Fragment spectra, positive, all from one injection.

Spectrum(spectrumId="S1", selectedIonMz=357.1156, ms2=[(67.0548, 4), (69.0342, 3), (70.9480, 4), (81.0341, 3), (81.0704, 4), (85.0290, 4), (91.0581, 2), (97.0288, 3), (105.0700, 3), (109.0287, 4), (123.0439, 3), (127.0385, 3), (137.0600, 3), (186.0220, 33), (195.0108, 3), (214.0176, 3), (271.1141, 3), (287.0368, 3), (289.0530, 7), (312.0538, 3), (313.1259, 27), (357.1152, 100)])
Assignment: Precursor loses CO2 to 313.1259, C5H8 to 289.0530. Fragments with one fitting formula: 137.0600 C8H9O2+, 123.0439 C7H7O2+, 109.0287 C6H5O2+, 105.0700 C8H9+, 97.0288 C5H5O2+, 85.0290 C4H5O2+, 81.0704 C6H9+, 81.0341 C5H5O+, 67.0548 C5H7+. Collision energy 27.5.

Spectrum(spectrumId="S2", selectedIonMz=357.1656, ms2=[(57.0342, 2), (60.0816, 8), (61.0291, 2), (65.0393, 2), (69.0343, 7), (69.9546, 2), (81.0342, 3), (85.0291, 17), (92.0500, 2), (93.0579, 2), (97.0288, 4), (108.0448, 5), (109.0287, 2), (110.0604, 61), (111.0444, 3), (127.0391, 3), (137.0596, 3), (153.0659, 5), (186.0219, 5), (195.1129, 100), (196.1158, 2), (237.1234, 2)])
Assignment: Ion C16H25N2O7+, likely [M+H]+ of C16H24N2O7; structure open. Collision energy 27.5.
Peak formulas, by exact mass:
60.0816 = C3H10N+
69.0343 = C4H5O+
85.0291 = C4H5O2+
108.0448 = C6H6NO+
110.0604 = C6H8NO+
153.0659 = C7H9N2O2+
195.1129 = C10H15N2O2+

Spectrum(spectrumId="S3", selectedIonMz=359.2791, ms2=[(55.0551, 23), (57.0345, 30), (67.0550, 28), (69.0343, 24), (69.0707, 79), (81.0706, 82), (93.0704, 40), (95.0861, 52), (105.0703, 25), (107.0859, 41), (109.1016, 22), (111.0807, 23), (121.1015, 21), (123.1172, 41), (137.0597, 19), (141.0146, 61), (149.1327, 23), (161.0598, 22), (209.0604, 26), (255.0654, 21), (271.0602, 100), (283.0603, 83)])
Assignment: Tentative composition C20H39O5+. Collision energy 27.5.
Peak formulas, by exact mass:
55.0551 = C4H7+
57.0345 = C3H5O+
67.0550 = C5H7+
69.0343 = C4H5O+
69.0707 = C5H9+
81.0706 = C6H9+
93.0704 = C7H9+
95.0861 = C7H11+
105.0703 = C8H9+
107.0859 = C8H11+
109.1016 = C8H13+
111.0807 = C7H11O+
121.1015 = C9H13+
123.1172 = C9H15+
137.0597 = C8H9O2+
149.1327 = C11H17+

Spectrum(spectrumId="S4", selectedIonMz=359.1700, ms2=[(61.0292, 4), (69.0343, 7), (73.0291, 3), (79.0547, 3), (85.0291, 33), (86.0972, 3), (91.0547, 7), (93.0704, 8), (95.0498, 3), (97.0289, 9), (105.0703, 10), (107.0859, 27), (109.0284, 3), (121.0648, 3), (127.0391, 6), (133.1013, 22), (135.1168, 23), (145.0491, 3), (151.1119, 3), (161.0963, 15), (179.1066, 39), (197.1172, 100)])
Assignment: [M+H]+ of C17H26O8; a weak lead is CC1(C)CC(OC2OC(CO)C(O)C(O)C2O)CC2(C)OC(=O)C=C12 or something close to it. Likely class: Organooxygen compounds. Collision energy 27.5.
Chance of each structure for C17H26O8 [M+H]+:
CC1(C)CC(OC2OC(CO)C(O)C(O)C2O)CC2(C)OC(=O)C=C12 0.60
other 0.40
Peak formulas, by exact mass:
61.0292 = C2H5O2+
69.0343 = C4H5O+
85.0291 = C4H5O2+
91.0547 = C7H7+
93.0704 = C7H9+
97.0289 = C5H5O2+
105.0703 = C8H9+
107.0859 = C8H11+
127.0391 = C6H7O3+
133.1013 = C10H13+
135.1168 = C10H15+
161.0963 = C11H13O+
179.1066 = C11H15O2+
197.1172 = C11H17O3+

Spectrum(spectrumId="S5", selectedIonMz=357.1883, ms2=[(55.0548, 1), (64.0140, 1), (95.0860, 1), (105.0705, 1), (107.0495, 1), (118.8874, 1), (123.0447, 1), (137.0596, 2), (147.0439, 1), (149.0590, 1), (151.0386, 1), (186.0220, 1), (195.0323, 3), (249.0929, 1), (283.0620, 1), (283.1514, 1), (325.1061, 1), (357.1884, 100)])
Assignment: Fragments with one fitting formula: 123.0447 C7H7O2+, 107.0495 C7H7O+, 105.0705 C8H9+, 95.0860 C7H11+, 55.0548 C4H7+. Collision energy 27.5.

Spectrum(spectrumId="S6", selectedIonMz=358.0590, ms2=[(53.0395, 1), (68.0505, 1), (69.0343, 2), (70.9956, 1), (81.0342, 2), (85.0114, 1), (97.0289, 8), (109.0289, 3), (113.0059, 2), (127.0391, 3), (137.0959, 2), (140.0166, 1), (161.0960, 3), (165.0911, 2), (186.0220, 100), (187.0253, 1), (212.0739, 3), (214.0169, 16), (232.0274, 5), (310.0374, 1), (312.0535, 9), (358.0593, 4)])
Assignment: Tentative composition C14H16NO8S+. Collision energy 27.5.
Peak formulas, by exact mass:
97.0289 = C5H5O2+
186.0220 = C7H8NO3S+
214.0169 = C8H8NO4S+
232.0274 = C8H10NO5S+
312.0535 = C13H14NO6S+ (CH2O2 lost)
358.0593 = C14H16NO8S+ precursor

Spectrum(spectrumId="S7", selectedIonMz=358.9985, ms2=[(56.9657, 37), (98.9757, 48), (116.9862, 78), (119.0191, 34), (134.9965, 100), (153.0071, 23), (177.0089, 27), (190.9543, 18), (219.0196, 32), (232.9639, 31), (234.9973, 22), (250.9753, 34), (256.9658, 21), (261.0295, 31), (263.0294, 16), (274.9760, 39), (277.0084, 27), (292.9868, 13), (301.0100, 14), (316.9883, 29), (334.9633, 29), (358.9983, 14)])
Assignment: Reads as inorganic or metal-containing ion. Collision energy 27.5.

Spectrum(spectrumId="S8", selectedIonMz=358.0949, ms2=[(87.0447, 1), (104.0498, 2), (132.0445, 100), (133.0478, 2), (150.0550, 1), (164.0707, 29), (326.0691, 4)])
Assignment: [M+H]+ of C18H16ClN3O3, probably COC(=O)Nc1ccccc1COc1ccn(-c2ccc(Cl)cc2)n1. Collision energy 27.5.
Chance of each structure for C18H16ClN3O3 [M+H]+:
COC(=O)Nc1ccccc1COc1ccn(-c2ccc(Cl)cc2)n1 0.74
other 0.26
Peak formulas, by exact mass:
132.0445 = C8H6NO+
164.0707 = C9H10NO2+

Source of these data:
Organism listed for the study: Artocarpus heterophyllus
MS platform: Q Exactive
Project: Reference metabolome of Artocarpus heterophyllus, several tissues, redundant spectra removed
